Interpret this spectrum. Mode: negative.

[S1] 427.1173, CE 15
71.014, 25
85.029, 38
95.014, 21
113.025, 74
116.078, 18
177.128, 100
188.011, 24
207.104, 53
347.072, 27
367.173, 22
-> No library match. Candidate ion formulas, none certain: C18H23N2O8S- (80% of fragment height). The spectrum may be mixed. Eluted at 2.8 min.

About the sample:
Acquired on: Waters SYNAPT G2-S
